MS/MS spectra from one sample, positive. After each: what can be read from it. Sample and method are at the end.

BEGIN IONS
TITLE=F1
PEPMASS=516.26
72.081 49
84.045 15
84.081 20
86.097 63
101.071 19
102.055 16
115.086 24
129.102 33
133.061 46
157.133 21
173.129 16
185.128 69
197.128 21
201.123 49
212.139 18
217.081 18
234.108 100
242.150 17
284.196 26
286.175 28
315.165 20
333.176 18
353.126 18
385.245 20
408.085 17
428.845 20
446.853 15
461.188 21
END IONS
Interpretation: Small ions: 115.086 C5H11N2O+, 102.055 C4H8NO2+, 101.071 C4H9N2O+, 86.097 C5H12N+, 84.081 C5H10N+, 84.045 C4H6NO+, 72.081 C4H10N+. Possible markers: 86.097 (leucine or isoleucine immonium), 84.081 (lysine or pipecolate immonium), 84.045 (glutamate or glutamine fragment). Elutes at 482 s.

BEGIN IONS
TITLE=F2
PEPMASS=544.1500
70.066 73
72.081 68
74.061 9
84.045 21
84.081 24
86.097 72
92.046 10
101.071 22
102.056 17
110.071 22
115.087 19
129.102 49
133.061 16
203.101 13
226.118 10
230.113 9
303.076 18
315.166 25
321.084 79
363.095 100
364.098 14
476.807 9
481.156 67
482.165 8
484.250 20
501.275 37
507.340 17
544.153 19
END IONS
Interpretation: Small ions: 115.087 C5H11N2O+, 110.071 C5H8N3+, 102.056 C4H8NO2+, 101.071 C4H9N2O+, 86.097 C5H12N+, 84.081 C5H10N+, 84.045 C4H6NO+, 74.061 C3H8NO+, 72.081 C4H10N+, 70.066 C4H8N+. Possible markers: 110.071 (histidine immonium), 86.097 (leucine or isoleucine immonium), 84.081 (lysine or pipecolate immonium). Elutes at 483 s.

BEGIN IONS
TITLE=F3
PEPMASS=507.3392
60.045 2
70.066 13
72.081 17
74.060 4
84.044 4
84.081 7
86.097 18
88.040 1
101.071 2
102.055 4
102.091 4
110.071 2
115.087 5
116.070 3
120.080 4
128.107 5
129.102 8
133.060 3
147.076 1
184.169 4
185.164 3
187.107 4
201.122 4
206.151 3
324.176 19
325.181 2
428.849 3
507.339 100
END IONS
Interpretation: Small ions: 147.076 C5H11N2O3+, 120.080 C8H10N+, 116.070 C5H10NO2+, 115.087 C5H11N2O+, 110.071 C5H8N3+, 102.055 C4H8NO2+, 101.071 C4H9N2O+, 88.040 C3H6NO2+, 86.097 C5H12N+, 84.081 C5H10N+, 84.044 C4H6NO+, 74.060 C3H8NO+, 72.081 C4H10N+, 70.066 C4H8N+, 60.045 C2H6NO+. Possible markers: 120.080 (phenylalanine immonium), 86.097 (leucine or isoleucine immonium), 84.081 (lysine or pipecolate immonium). Elutes at 485 s.

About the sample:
Sample origin: Nostoc punctiforme
Acquired on: Q Exactive
Preparation in this study: Colonies and surrounding agar extracted; analysed by UPLC-MS on a Q Exactive.
This injection: extract: agar surrounding colonies; strain: ATCC 29133 (PCC 73102); genotype: pks2 knockout
Project: Nostoc punctiforme ATCC 29133
